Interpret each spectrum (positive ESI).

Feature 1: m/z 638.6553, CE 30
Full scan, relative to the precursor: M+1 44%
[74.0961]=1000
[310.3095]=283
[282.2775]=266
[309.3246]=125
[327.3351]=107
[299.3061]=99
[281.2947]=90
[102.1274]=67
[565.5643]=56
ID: Ranked ion formulas (unconfirmed): C40H84N3O2+ (78% of fragment height). Under C40H84N3O2+: main product ions: 565.5643 C36H73N2O2+, 327.3351 C20H43N2O+, 310.3095 C20H40NO+, 309.3246 C20H41N2+, 282.2775 C18H36NO+, 281.2947 C18H37N2+, 102.1274 C6H16N+, 74.0961 C4H12N+. Retention 21.5 min.

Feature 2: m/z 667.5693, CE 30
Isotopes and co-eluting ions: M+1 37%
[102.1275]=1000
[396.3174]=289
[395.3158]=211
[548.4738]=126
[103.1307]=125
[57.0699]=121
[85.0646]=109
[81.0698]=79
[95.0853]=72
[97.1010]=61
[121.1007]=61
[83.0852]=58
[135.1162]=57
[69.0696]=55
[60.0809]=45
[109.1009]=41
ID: Ion formula C40H76NO6+; adduct and structure open. Likely class: Glycerolipids. What was isolated is the M+1 isotope of that ion. Retention 21.5 min.

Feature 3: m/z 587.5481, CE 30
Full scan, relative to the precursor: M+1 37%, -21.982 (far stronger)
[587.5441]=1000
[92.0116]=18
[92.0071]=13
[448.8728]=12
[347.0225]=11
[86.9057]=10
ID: Ion formula C36H72N2NaO2+; adduct and structure open. Another ion of the same compound would help confirm this. Retention 21.5 min.

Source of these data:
Organism: Mus musculus
Acquired on: Thermo Q Exactive Orbitrap
Material: differentiated adipocytes (cultured cells)
Genotype: wild type
Time: 96 h
Treatment: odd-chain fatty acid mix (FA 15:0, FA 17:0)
Dose: 100 uM
Strain: 3T3-L1
Study: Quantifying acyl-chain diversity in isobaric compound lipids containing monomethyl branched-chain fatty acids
